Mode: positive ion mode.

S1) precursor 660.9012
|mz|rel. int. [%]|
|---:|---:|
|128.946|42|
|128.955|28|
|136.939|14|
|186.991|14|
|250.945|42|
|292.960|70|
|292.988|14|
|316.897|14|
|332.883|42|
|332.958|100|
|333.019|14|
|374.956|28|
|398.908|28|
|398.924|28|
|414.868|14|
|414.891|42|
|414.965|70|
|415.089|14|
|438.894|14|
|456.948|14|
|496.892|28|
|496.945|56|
Reads as inorganic or metal-containing ion. (p = 0.65) The spectrum may be mixed. Retention time: 5.5 min.

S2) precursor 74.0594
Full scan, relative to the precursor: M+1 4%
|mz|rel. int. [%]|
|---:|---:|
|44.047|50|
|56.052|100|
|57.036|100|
Ion formula C3H8NO+; adduct and structure open. May be an in-source fragment. Retention time: 5.7 min.

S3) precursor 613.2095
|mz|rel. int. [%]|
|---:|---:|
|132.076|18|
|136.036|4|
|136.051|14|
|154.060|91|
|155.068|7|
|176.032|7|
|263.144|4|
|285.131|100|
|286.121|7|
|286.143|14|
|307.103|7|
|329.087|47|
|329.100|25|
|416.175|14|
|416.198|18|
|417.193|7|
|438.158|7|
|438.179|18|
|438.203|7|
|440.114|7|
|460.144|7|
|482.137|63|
No formula scored well. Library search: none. The spectrum may be mixed. Retention time: 5.6 min.

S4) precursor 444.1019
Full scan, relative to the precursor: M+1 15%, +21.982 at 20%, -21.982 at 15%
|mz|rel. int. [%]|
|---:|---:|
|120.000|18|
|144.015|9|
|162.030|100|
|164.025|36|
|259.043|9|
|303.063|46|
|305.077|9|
Formula candidates: C13H23N3O12P+ (100% of fragment height). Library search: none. Retention time: 5.7 min.

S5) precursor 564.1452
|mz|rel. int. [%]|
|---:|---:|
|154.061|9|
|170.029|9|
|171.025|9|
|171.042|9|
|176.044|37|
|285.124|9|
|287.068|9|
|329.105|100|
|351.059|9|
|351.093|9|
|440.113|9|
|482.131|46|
Formula candidates: C27H27NNaO11+ (100% of fragment height). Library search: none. Retention time: 5.6 min.

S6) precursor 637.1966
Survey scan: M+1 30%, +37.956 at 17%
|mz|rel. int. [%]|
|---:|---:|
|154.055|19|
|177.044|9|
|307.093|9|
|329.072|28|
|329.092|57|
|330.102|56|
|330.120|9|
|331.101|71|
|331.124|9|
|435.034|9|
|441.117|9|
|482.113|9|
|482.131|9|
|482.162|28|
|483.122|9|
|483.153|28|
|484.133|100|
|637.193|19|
Formula candidates: C27H33N4O14+ (95% of fragment height). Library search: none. Retention time: 5.6 min.

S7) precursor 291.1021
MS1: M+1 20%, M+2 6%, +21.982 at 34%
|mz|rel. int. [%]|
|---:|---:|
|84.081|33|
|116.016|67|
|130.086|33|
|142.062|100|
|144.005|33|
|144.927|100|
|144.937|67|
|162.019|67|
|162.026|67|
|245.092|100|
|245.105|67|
Likely formula C11H18N2O5S ([M+H]+, ion C11H19N2O5S+). Class: Carboxylic acids and derivatives. A better scan would help confirm this. (p = 0.88). Retention time: 5.5 min.
Peak assignments: 84.081 C5H10N+; 116.016 C4H6NOS+; 130.086 C6H12NO2+

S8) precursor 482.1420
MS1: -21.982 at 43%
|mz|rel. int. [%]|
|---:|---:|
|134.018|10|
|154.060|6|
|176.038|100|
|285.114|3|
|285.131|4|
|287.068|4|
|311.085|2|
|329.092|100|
No formula scored well. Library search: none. Retention time: 5.6 min.

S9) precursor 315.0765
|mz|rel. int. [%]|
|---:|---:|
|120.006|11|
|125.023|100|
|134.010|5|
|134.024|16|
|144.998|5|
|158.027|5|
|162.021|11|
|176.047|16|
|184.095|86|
Formula candidates: C11H15N4O5S+ (100% of fragment height). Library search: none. Retention time: 5.7 min.

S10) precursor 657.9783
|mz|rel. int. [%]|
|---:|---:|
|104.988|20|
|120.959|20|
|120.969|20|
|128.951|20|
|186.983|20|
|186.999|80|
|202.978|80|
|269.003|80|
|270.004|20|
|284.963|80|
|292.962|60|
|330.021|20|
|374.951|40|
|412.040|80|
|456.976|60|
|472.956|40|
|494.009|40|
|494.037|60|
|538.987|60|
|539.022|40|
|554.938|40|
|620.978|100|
Reads as inorganic or metal-containing ion. (p = 0.65). Retention time: 5.4 min.

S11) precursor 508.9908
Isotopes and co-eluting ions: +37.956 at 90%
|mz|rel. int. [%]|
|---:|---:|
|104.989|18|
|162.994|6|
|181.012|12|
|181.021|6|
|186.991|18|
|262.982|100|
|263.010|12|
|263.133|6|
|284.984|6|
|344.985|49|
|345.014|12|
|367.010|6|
Reads as inorganic or metal-containing ion. (p = 0.80). Retention time: 5.4 min.

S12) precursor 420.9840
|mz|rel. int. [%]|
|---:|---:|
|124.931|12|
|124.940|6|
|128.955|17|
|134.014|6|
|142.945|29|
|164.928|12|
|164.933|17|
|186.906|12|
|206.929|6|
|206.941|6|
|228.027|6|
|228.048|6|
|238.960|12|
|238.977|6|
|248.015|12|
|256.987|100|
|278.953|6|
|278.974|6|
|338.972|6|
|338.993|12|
Reads as inorganic or metal-containing ion. (p = 0.65). Retention time: 5.5 min.

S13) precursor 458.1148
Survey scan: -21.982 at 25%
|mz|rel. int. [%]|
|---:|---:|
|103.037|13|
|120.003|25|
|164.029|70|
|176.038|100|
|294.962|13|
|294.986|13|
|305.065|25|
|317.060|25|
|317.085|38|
Low-mass fragments fit 103.037 C4H7O3+. No formula scored well. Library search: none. Retention time: 5.7 min.

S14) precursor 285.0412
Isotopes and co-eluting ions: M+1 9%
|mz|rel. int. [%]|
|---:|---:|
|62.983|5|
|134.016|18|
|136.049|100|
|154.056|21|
No formula scored well. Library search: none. Retention time: 5.6 min.

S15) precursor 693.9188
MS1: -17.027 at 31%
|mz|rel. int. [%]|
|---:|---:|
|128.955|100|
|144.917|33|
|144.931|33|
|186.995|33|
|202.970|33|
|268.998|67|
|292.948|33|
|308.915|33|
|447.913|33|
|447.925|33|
Reads as inorganic or metal-containing ion. (p = 0.65). Retention time: 5.5 min.

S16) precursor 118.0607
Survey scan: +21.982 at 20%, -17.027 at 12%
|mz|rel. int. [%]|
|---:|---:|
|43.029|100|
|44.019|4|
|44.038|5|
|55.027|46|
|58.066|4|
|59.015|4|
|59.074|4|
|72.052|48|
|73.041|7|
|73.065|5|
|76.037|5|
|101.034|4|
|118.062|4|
Ion formula C3H8N3O2+; adduct and structure open. Class: Carboxylic acids and derivatives. A better scan would help confirm this. (p = 0.98). Retention time: 5.7 min.
Peak assignments: 73.041 C2H5N2O+ (CH3NO lost); 118.062 precursor

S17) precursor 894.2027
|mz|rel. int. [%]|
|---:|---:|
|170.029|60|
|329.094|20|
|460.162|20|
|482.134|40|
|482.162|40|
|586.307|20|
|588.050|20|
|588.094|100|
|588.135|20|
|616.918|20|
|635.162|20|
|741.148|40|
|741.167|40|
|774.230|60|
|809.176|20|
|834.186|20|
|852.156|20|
Mass differences fit C3H6 to 852.156, C2H4O2 to 834.186. No formula scored well. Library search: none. Retention time: 5.7 min.

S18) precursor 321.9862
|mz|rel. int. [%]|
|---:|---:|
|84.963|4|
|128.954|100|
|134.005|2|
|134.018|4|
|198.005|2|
No formula scored well. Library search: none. Retention time: 5.5 min.

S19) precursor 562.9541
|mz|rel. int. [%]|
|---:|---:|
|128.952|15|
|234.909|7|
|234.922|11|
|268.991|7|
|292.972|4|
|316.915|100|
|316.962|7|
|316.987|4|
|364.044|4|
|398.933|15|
Reads as inorganic or metal-containing ion. (p = 0.65). Retention time: 5.4 min.

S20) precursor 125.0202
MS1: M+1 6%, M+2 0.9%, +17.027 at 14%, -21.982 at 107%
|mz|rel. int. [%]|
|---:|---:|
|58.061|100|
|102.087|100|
Tentative composition C4H6NaO3+. This ion alone may not settle the call. Some main peaks are unassigned, so the spectrum may be mixed. Retention time: 5.7 min.

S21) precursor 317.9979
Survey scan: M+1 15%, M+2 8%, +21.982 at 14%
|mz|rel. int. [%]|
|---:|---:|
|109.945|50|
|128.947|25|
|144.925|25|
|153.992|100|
Reads as inorganic or metal-containing ion. (p = 0.65). Retention time: 5.5 min.

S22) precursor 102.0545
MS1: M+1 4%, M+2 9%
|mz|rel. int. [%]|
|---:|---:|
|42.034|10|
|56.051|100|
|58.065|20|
Tentatively threonine, CC(O)C(N)C(=O)O (C4H9NO3, [M+H-H2O]+). Class: Carboxylic acids and derivatives. This ion alone may not settle the call. (p = 0.54). Retention time: 5.7 min.
Peak assignments: 42.034 C2H4N+ (C2H4O2 lost); 56.051 C3H6N+ (CH2O2 lost); 58.065 C3H8N+ (CO2 lost)

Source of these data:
Organism: Homo sapiens
Acquired on: ABI Sciex 6600 TripleTOF
Material: Cultured cells
Strain: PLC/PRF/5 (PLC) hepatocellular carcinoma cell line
Genotype: wild type
This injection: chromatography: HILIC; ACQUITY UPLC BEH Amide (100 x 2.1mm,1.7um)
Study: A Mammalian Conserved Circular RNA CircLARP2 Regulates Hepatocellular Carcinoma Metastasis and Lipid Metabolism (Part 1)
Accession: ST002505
